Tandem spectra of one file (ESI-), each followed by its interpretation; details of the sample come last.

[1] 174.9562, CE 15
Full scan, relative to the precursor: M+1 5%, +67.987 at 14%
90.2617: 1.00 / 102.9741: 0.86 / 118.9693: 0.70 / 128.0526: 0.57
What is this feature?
Best ion formula, uncertain: CH5O6P2-. Some main peaks are unassigned, so the spectrum may be mixed. It comes off at 0.6 min.

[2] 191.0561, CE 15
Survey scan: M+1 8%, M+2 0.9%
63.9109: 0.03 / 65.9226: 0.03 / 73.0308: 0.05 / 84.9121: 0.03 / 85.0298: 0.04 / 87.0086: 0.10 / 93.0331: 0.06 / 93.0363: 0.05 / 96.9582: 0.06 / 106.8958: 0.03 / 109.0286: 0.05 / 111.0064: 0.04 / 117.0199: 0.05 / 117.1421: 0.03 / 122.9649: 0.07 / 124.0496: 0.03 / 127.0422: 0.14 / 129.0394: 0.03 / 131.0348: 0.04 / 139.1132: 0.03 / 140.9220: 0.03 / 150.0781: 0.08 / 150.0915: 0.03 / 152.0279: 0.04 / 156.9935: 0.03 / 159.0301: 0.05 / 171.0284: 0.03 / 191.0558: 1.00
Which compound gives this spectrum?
Best ion formula, uncertain: C7H11O6-. It comes off at 0.8 min.

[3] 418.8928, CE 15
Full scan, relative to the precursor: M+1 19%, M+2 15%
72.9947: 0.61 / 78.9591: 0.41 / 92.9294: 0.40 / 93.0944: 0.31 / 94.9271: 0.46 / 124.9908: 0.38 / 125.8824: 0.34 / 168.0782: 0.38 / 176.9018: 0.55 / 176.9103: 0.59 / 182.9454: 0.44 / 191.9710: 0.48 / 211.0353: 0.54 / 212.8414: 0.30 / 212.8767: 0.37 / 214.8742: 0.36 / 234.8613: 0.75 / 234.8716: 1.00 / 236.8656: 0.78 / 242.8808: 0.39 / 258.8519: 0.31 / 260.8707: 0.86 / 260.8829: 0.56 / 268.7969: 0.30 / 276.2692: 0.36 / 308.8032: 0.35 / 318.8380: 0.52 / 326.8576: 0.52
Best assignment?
Reads as inorganic or metal-containing ion. A better scan would help confirm this. Confidence 0.78. It comes off at 0.7 min.

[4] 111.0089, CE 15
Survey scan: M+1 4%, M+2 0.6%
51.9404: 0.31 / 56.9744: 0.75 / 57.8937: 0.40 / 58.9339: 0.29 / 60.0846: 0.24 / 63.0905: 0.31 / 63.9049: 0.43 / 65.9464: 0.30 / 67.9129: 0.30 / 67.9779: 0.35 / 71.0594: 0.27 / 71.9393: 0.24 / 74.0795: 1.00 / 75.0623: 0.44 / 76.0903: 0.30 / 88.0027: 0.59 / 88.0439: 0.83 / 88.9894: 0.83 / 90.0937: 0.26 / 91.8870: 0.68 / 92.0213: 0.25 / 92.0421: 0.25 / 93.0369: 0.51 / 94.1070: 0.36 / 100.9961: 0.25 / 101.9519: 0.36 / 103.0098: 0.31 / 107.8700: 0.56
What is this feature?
Best ion formula, uncertain: C5H3O3-. Some main peaks are unassigned, so the spectrum may be mixed. It comes off at 0.9 min.

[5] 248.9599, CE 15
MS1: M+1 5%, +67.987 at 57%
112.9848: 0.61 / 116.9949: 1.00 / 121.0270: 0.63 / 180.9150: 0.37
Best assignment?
Reads as inorganic or metal-containing ion. A better scan would help confirm this. Confidence 0.78. It comes off at 0.4 min.

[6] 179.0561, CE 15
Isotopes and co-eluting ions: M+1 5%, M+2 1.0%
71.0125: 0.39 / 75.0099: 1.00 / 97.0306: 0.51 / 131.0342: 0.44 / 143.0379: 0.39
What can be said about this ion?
Likely formula C6H12O6 ([M-H]-, ion C6H11O6-). Confidence 0.84. It comes off at 0.8 min.
Candidates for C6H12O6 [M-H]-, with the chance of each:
- 10% OC(O)C1OC(O)C(O)CC1O (in silico)
- 6% 2,3,4,5-tetrahydroxyhexanoic acid, CC(O)C(O)C(O)C(O)C(=O)O
- 84% not listed
Peaks:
- 71.0125: C3H3O2-
- 75.0099: C2H3O3-
- 97.0306: C5H5O2- (CH6O4 lost)
- 131.0342: C5H7O4- (CH4O2 lost)

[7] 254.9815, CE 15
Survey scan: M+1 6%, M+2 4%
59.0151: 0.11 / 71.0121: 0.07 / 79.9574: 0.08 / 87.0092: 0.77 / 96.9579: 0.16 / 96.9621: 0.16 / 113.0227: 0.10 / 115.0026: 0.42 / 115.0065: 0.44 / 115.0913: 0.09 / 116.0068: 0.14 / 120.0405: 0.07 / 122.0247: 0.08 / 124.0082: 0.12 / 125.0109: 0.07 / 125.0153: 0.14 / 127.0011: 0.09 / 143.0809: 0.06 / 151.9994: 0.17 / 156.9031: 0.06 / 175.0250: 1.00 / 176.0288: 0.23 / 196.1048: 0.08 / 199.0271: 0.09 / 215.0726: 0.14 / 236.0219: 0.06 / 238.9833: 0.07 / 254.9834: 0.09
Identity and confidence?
Best ion formula, uncertain: C6H7O9S-. Confidence 0.61. It comes off at 0.8 min.
Candidates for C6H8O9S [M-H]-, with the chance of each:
- 38% ascorbic acid 2-sulfate, O=C1OC(C(O)CO)C(O)=C1OS(=O)(=O)O
- 7% Ascorbic acid 3-sulfate, O=C1OC(C(O)CO)C(OS(=O)(=O)O)=C1O
- 55% not listed
Peaks:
- 59.0151: C2H3O2-
- 87.0092: C3H3O3-
- 115.0026: C4H3O4-
- 175.0250: C6H7O6- (SO3 lost)
- 254.9834: C6H7O9S- (precursor)

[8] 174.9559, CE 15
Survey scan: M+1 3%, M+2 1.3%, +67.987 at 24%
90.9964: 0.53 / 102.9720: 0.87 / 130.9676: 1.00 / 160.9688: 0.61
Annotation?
Best ion formula, uncertain: CH5O6P2-. Some main peaks are unassigned, so the spectrum may be mixed. It comes off at 0.3 min.

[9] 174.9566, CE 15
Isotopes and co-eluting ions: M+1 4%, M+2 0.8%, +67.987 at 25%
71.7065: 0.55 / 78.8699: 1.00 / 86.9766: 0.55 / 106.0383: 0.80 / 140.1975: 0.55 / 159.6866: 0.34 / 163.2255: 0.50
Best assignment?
Best ion formula, uncertain: CH5O6P2-. Some main peaks are unassigned, so the spectrum may be mixed. It comes off at 0.2 min.

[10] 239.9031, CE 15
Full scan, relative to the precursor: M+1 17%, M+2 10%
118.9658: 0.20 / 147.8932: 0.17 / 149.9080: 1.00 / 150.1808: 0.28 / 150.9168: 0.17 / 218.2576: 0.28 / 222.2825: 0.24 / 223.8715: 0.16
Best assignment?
Reads as inorganic or metal-containing ion. A better scan would help confirm this. Confidence 0.78. It comes off at 0.2 min.

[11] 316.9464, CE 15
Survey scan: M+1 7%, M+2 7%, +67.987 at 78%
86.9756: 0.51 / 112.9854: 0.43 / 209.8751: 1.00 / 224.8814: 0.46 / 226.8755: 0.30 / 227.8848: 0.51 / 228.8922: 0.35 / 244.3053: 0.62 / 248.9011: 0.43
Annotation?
Reads as inorganic or metal-containing ion. A better scan would help confirm this. Confidence 0.78. It comes off at 0.3 min.

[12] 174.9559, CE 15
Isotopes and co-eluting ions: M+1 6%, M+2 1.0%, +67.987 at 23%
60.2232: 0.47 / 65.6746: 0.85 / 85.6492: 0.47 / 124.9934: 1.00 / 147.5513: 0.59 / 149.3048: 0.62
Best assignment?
Reads as inorganic or metal-containing ion. A better scan would help confirm this. Confidence 0.78. It comes off at 0.4 min.

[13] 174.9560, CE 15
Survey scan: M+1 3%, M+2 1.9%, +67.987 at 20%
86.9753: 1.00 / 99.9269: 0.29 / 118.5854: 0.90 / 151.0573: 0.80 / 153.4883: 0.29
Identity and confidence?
Reads as inorganic or metal-containing ion. A better scan would help confirm this. Confidence 0.78. It comes off at 0.1 min.

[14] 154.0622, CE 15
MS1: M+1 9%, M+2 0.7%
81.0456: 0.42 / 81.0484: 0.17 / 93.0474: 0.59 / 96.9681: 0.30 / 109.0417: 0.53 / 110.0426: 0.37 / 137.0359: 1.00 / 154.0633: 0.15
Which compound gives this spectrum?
[M-H]- of C6H9N3O2; best candidate, uncertain: histidine, NC(Cc1c[nH]cn1)C(=O)O. Class: Carboxylic acids and derivatives. Confidence 0.61. It comes off at 0.7 min.
Candidates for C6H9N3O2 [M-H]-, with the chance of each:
- 61% histidine, NC(Cc1c[nH]cn1)C(=O)O
- 4% 3-Imidazolyl-alanine, NC(Cc1ncc[nH]1)C(=O)O
- 3% 2-amino-3-(2H-imidazol-2-yl)propanoic acid, NC(CC1N=CC=N1)C(=O)O
- 32% not listed
Peaks:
- 81.0456: C4H5N2- (C2H3NO2 lost)
- 109.0417: C5H5N2O- (CH3NO lost)
- 137.0359: C6H5N2O2- (NH3 lost)
- 154.0633: C6H8N3O2- (precursor)

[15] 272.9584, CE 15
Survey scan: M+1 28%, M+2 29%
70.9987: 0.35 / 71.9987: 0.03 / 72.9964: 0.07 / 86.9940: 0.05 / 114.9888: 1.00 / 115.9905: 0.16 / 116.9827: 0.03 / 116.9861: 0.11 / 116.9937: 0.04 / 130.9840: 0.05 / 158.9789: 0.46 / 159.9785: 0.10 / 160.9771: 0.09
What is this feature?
Reads as inorganic or metal-containing ion. A better scan would help confirm this. Confidence 0.78. It comes off at 0.6 min.

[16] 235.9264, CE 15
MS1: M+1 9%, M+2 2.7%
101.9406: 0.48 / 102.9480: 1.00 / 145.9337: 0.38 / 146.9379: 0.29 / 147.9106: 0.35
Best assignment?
Reads as inorganic or metal-containing ion. Confidence 0.80. It comes off at 0.5 min.

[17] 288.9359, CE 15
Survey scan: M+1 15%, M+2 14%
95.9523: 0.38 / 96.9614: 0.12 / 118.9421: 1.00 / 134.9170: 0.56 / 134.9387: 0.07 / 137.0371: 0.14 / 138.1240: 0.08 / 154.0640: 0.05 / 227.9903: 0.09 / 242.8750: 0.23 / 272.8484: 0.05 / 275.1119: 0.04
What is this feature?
Reads as inorganic or metal-containing ion. Confidence 0.80. It comes off at 0.7 min.

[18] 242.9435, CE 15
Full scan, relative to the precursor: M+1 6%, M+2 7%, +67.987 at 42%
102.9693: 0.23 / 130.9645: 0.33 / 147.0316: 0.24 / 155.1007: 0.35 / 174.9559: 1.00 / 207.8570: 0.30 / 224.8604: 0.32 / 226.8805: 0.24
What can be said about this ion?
Reads as inorganic or metal-containing ion. A better scan would help confirm this. Confidence 0.78. It comes off at 0.4 min.

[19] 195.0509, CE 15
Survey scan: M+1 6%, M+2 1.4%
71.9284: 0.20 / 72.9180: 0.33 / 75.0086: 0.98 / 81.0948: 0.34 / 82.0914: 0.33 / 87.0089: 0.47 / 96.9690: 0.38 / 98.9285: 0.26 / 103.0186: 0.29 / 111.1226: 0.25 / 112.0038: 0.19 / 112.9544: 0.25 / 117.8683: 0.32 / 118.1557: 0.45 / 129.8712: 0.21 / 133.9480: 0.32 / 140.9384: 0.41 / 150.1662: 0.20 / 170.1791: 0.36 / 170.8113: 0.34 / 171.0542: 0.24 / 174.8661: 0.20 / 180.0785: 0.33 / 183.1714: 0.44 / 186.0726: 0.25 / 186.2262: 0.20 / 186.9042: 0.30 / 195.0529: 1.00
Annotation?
Best ion formula, uncertain: C6H11O7-. Some main peaks are unassigned, so the spectrum may be mixed. It comes off at 0.7 min.

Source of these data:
MS platform: Waters SYNAPT G2-S
